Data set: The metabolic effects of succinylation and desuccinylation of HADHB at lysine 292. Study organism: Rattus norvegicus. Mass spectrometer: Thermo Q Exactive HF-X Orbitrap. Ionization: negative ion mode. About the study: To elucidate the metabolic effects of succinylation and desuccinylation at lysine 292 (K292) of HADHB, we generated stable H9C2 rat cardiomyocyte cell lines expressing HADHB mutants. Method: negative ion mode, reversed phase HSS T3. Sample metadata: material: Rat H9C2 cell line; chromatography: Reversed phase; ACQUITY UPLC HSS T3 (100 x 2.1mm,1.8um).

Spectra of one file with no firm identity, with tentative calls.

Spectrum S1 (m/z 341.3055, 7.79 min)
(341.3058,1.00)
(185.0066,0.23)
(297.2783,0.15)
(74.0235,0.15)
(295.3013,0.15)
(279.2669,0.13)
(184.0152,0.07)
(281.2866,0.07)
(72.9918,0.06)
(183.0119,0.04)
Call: Low-mass fragments fit 74.0235 C2H4NO2-, 72.9918 C2HO3-. Formula: undetermined. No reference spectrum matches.

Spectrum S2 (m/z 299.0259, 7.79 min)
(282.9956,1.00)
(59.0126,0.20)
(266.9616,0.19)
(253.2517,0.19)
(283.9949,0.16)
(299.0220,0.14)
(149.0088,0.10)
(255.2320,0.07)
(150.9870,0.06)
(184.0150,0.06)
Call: Low-mass fragments fit 59.0126 C2H3O2-. Formula candidates: C10H11N4O3S2- (51% of fragment height). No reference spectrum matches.

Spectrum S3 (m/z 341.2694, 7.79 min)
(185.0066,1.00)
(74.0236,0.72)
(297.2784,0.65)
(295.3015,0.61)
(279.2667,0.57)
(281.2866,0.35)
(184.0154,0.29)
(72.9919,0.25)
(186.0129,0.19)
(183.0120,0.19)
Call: Likely formula C20H38O4 ([M-H]-, ion C20H37O4-).

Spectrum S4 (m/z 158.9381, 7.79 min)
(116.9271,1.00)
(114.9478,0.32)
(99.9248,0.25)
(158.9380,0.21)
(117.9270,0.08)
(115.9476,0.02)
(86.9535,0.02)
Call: Likely inorganic or metal-containing ion. (p = 0.80)

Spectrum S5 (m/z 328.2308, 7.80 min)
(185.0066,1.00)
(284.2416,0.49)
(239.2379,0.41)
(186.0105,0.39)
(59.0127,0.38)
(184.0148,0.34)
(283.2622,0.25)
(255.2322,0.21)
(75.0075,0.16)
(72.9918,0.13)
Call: Low-mass fragments fit 75.0075 C2H3O3-, 72.9918 C2HO3-, 59.0127 C2H3O2-. Formula: undetermined. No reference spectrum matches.

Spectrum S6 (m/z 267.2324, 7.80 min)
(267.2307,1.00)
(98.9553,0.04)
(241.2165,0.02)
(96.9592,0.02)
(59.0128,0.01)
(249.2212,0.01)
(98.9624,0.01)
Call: Best ion formula, uncertain: C17H31O2-.

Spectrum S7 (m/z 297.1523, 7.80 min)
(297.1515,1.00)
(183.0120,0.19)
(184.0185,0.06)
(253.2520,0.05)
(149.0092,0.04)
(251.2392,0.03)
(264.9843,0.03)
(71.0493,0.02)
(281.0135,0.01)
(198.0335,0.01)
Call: Best ion formula, uncertain: C16H25O3S-. The call may need more than this one scan.

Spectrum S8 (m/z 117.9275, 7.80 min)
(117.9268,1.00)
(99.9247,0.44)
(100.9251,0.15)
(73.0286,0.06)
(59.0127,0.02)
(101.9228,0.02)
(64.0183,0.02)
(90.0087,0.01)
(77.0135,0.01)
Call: Likely inorganic or metal-containing ion. (p = 0.80)

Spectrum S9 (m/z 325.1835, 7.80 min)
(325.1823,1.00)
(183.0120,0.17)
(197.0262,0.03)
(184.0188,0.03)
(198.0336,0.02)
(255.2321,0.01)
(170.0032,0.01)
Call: Ion formula C18H29O3S-; adduct and structure open.

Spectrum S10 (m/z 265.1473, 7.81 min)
(96.9589,1.00) HO4S-
(265.1465,0.91) C12H25O4S- (precursor)
Call: Likely formula C12H26O4S ([M-H]-, ion C12H25O4S-). This scan alone may not settle the call. (p = 0.82).
Structure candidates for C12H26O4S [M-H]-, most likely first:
21% Dodecyl sulfate, CCCCCCCCCCCCOS(=O)(=O)O
4% dodecan-5-yl hydrogen sulfate, CCCCCCCC(CCCC)OS(=O)(=O)O
3% dodecan-4-yl hydrogen sulfate, CCCCCCCCC(CCC)OS(=O)(=O)O
3% dodecan-6-yl hydrogen sulfate, CCCCCCC(CCCCC)OS(=O)(=O)O
69% something else

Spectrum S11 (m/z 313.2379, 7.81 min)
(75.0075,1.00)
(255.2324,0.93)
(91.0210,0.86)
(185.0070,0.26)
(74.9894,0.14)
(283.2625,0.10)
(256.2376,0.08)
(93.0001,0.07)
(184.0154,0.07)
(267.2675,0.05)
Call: Best ion formula, uncertain: C18H33O4-.

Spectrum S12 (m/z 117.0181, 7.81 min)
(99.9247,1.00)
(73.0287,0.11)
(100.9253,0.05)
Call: Ion formula C4H5O4-; adduct and structure open.

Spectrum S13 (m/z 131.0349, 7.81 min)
(131.0352,1.00)
(65.0135,0.34) C3HN2- (loss of C3H2N2)
(89.0132,0.23)
(90.0088,0.08) C4N3- (loss of C2H3N)
(87.0440,0.06)
(91.0294,0.04) C5H3N2- (loss of CN2)
(67.0287,0.03)
(104.0240,0.02)
(105.0440,0.02)
(85.0646,0.01)
Call: Best ion formula, uncertain: C6H3N4-. This scan alone may not settle the call. (p = 0.83)

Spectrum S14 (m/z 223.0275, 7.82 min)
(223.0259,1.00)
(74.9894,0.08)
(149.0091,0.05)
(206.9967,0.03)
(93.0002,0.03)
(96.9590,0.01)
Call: Formula candidates: C8H7N4O2S- (91% of fragment height). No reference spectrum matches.

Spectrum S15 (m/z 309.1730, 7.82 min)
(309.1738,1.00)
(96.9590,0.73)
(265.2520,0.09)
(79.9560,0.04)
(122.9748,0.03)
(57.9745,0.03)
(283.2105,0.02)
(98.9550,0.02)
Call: Formula candidates: C14H29O5S- (60% of fragment height). If right, neutral C14H30O5S, [M-H]-. Assuming C14H29O5S-: main product ions: 122.9748 C2H3O4S-, 96.9590 HO4S-. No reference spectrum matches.

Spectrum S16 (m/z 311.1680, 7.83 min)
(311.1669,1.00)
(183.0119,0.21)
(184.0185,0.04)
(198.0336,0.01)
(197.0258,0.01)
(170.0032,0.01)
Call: Likely formula C17H28O3S ([M-H]-, ion C17H27O3S-).

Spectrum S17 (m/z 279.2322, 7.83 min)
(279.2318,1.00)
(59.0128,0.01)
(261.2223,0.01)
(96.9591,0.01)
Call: Best ion formula, uncertain: C18H31O2-. This scan alone may not settle the call.

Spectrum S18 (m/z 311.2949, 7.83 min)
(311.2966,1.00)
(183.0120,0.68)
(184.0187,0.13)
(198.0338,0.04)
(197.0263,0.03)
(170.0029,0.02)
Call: Best ion formula, uncertain: C20H39O2-.

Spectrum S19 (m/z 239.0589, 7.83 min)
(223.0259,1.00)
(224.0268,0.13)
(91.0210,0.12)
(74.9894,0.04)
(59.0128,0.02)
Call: Formula candidates: C8H15O6S- (82% of fragment height); C9H11N4O2S- (77% of fragment height). If right, neutral C8H16O6S, [M-H]-. Assuming C8H15O6S-: fragment formulas: 223.0259 C7H11O6S-, 91.0210 C3H7OS-. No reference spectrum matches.

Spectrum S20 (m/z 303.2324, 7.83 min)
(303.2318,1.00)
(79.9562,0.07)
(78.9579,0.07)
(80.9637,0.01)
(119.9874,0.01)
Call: Best ion formula, uncertain: C20H31O2-.

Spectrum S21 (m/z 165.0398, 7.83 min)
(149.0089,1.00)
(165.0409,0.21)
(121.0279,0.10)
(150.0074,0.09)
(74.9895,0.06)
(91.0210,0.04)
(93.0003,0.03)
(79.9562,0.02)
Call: Formula candidates: C6H13OS2- (58% of fragment height); C6H5N4O2- (53% of fragment height). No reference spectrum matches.

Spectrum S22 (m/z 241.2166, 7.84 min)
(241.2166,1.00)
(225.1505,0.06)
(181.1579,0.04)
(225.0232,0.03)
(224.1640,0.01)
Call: Best ion formula, uncertain: C15H29O2-. May be an in-source fragment.

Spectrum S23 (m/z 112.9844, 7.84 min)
(68.9945,1.00) CF3- (loss of CO2)
(112.9848,0.06) C2F3O2- (precursor)
Call: Likely Trifluoroacetic acid, O=C(O)C(F)(F)F (C2HF3O2, [M-H]-). This scan alone may not settle the call. (p = 0.76).
Structure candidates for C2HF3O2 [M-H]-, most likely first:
76% Trifluoroacetic acid, O=C(O)C(F)(F)F
24% something else

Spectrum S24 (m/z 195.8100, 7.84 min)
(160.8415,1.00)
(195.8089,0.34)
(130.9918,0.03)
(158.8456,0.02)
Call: Likely inorganic or metal-containing ion. (p = 0.80)

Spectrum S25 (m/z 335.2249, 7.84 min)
(335.2229,1.00) C17H35O4S- (precursor)
(96.9588,0.99) HO4S-
(80.9640,0.19) HO3S-
(95.9329,0.06)
(79.9560,0.05)
Call: Likely formula C17H36O4S ([M-H]-, ion C17H35O4S-). (p = 0.79).
Structure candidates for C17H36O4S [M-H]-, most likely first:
12% 1-hydroxyheptadecane-1-sulfonic acid, CCCCCCCCCCCCCCCCC(O)S(=O)(=O)O
12% heptadecyl sulfate, CCCCCCCCCCCCCCCCCOS(=O)(=O)O
7% 3,9-diethyltridecan-6-yl hydrogen sulfate, CCCCC(CC)CCC(CCC(CC)CC)OS(=O)(=O)O
3% 2-heptyldecyl hydrogen sulfate, CCCCCCCCC(CCCCCCC)COS(=O)(=O)O
66% something else

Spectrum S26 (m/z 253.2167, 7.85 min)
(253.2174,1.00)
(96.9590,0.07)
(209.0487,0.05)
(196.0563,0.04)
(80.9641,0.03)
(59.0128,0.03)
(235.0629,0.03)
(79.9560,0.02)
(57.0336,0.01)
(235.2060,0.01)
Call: Neutral losses: H2O to 235.2060. Low-mass fragments fit 59.0128 C2H3O2-, 57.0336 C3H5O-. Formula: undetermined. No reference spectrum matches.

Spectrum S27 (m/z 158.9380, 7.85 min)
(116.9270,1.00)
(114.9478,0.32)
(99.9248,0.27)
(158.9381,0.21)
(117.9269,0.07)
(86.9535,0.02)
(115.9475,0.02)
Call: Likely inorganic or metal-containing ion. (p = 0.80)

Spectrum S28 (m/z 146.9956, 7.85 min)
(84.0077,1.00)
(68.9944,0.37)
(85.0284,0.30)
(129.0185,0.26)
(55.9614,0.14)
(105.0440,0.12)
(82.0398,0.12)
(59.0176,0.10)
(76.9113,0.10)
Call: Low-mass fragments fit 84.0077 C3H2NO2-. Formula: undetermined. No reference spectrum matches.

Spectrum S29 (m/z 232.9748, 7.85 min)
(59.0127,1.00) C2H3O2-
(188.9859,0.06) C8H7Cl2O- (loss of CO2)
(124.0389,0.02)
Call: Likely formula C9H8Cl2O3 ([M-H]-, ion C9H7Cl2O3-). (p = 0.86)

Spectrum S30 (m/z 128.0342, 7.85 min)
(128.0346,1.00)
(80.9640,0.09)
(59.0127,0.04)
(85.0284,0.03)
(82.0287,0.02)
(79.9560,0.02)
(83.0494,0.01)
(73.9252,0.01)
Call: Ion formula C5H6NO3-; adduct and structure open.
